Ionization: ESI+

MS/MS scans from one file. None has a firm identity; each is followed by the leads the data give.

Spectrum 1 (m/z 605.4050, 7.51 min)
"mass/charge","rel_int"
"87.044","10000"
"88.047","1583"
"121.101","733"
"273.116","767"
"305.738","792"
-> Ion formula probably C35H57O8+.
Peaks:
- 87.044 = C4H7O2+
- 121.101 = C9H13+

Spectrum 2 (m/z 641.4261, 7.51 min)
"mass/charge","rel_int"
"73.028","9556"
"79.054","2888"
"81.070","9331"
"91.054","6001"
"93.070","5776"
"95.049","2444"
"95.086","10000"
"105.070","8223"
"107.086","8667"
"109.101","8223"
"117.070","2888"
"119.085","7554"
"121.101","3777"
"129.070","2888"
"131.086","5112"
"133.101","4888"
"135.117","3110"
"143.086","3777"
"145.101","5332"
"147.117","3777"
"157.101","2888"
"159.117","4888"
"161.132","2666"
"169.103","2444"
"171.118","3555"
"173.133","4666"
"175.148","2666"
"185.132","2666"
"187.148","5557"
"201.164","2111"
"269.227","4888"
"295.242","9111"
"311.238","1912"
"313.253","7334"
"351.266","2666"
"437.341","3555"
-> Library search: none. Ranked ion formulas (unconfirmed): C35H61O10+ (91% of fragment height). The first would be C35H60O10 as [M+H]+. Under C35H61O10+: peaks explained: 313.253 C22H33O+, 295.242 C22H31+, 269.227 C20H29+, 201.164 C15H21+, 187.148 C14H19+, 185.132 C14H17+, 175.148 C13H19+, 173.133 C13H17+, 171.118 C13H15+, 161.132 C12H17+, 159.117 C12H15+, 157.101 C12H13+, 147.117 C11H15+, 145.101 C11H13+, 143.086 C11H11+, 135.117 C10H15+, 133.101 C10H13+, 131.086 C10H11+, 129.070 C10H9+, 121.101 C9H13+, 119.085 C9H11+, 117.070 C9H9+, 109.101 C8H13+, 107.086 C8H11+, 105.070 C8H9+, 95.086 C7H11+, 95.049 C6H7O+, 93.070 C7H9+, 91.054 C7H7+, 81.070 C6H9+, 79.054 C6H7+, 73.028 C3H5O2+.

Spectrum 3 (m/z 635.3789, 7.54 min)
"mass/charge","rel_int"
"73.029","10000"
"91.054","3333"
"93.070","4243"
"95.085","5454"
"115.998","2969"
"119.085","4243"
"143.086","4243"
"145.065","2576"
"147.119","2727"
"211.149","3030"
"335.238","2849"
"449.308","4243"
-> Ion formula probably C35H55O10+.
Peaks:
- 73.029 = C3H5O2+
- 91.054 = C7H7+
- 93.070 = C7H9+
- 95.085 = C7H11+
- 119.085 = C9H11+
- 143.086 = C11H11+
- 145.065 = C10H9O+
- 211.149 = C16H19+

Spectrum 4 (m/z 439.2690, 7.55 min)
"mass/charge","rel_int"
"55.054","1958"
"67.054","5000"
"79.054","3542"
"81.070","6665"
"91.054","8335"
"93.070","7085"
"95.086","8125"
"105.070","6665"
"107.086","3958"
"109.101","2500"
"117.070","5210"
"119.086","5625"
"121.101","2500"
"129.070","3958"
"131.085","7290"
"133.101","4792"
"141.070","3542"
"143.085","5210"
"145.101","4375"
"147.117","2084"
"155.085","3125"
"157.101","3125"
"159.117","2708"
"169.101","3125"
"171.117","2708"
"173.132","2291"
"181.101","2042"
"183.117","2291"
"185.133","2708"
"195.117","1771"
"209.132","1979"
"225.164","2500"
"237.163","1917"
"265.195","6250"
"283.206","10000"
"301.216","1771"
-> C24H39O7+; most likely C24H38O7 as [M+H]+. No structure assigned.
Peaks:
- 55.054 = C4H7+
- 67.054 = C5H7+
- 79.054 = C6H7+
- 81.070 = C6H9+
- 91.054 = C7H7+
- 93.070 = C7H9+
- 95.086 = C7H11+
- 105.070 = C8H9+
- 107.086 = C8H11+
- 109.101 = C8H13+
- 117.070 = C9H9+
- 119.086 = C9H11+
- 121.101 = C9H13+
- 129.070 = C10H9+
- 131.085 = C10H11+
- 133.101 = C10H13+
- 141.070 = C11H9+
- 143.085 = C11H11+
- 145.101 = C11H13+
- 147.117 = C11H15+
- 155.085 = C12H11+
- 157.101 = C12H13+
- 159.117 = C12H15+
- 169.101 = C13H13+
- 171.117 = C13H15+
- 173.132 = C13H17+
- 181.101 = C14H13+
- 183.117 = C14H15+
- 185.133 = C14H17+
- 195.117 = C15H15+
- 209.132 = C16H17+
- 225.164 = C17H21+
- 237.163 = C18H21+
- 301.216 = C20H29O2+

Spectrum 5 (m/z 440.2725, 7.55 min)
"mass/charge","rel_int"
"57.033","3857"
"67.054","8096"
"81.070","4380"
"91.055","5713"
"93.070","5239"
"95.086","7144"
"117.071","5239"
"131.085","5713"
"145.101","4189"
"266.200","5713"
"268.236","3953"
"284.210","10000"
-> C24H39O7+; most likely C24H38O7 as [M+H]+. No structure assigned. What was isolated is the M+1 isotope of that ion.

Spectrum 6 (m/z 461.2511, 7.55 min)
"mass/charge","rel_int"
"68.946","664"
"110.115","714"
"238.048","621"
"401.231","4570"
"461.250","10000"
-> Ion formula probably C24H38NaO7+.
Peaks:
- 401.231 = C24H33O5+ (H5NaO2 lost)
- 461.250 = precursor

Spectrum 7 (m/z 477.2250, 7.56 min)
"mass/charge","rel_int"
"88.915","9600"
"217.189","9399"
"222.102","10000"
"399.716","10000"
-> Ion formula probably C24H38KO7+. This ion alone may not settle the call. Some main peaks are unassigned, so the spectrum may be mixed.

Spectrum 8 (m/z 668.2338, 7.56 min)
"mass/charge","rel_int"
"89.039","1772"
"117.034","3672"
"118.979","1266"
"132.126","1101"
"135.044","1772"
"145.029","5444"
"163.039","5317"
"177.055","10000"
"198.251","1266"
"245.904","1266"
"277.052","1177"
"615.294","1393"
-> C34H38NO13+; most likely C34H37NO13 as [M+H]+. No structure assigned.
Peaks:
- 89.039 = C7H5+
- 117.034 = C8H5O+
- 135.044 = C8H7O2+
- 145.029 = C9H5O2+
- 163.039 = C9H7O3+
- 177.055 = C10H9O3+

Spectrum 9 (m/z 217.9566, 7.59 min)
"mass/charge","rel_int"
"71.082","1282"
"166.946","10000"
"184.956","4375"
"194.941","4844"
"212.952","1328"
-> Likely inorganic or metal-containing ion.

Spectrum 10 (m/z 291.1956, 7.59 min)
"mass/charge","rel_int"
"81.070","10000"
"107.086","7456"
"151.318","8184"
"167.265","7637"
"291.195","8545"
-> The ion is C18H27O3+. This ion alone may not settle the call.
Peaks:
- 81.070 = C6H9+
- 107.086 = C8H11+
- 291.195 = precursor

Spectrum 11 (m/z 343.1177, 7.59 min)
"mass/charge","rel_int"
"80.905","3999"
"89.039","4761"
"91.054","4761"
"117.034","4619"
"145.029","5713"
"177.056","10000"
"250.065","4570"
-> C19H19O6+; most likely C19H18O6 as [M+H]+. No structure assigned.
Structure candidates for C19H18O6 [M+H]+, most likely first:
- 0.05 COc1ccc(C(=O)COC(=O)C=Cc2ccc(O)c(OC)c2)cc1
- 0.03 COc1cc(C=CC(=O)OCCOC(=O)c2ccccc2)ccc1O
- 0.03 COc1cc(C=CC(=O)OCC(=O)c2ccccc2OC)ccc1O
- 0.89 other
Peaks:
- 89.039 = C7H5+
- 91.054 = C7H7+
- 117.034 = C8H5O+
- 145.029 = C9H5O2+

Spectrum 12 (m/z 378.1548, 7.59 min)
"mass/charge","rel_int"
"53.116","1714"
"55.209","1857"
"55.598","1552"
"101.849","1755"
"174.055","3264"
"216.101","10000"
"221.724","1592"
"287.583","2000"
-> C19H24NO7+; most likely C19H23NO7 as [M+H]+. No structure assigned.
Peaks:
- 174.055 = C10H8NO2+
- 216.101 = C13H14NO2+

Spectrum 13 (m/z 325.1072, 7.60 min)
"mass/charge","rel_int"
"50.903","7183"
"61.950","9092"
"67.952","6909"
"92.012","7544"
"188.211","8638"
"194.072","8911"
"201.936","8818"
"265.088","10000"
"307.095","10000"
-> Ion formula probably C19H17O5+. This ion alone may not settle the call. Some main peaks are unassigned, so the spectrum may be mixed.

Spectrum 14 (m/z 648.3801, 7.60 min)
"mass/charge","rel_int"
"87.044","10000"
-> Ion formula probably C28H58NO15+.
Structure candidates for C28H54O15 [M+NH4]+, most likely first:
- 0.15 CC(=O)OCCOCCOCCOCCOCCOCCOCCOCCOCCOCCOCCOCCOC(C)=O
- 0.85 other
Peaks:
- 87.044 = C4H7O2+

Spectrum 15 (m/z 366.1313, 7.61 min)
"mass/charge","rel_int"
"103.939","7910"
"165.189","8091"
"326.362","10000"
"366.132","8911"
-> The ion is C19H21NNaO5+. This ion alone may not settle the call. Some main peaks are unassigned, so the spectrum may be mixed.

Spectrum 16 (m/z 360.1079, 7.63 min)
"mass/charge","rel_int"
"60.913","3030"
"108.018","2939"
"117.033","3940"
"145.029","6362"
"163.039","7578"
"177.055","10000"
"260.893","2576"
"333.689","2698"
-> Ion formula probably C18H18NO7+.
Peaks:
- 117.033 = C8H5O+
- 145.029 = C9H5O2+
- 163.039 = C9H7O3+
- 177.055 = C10H9O3+
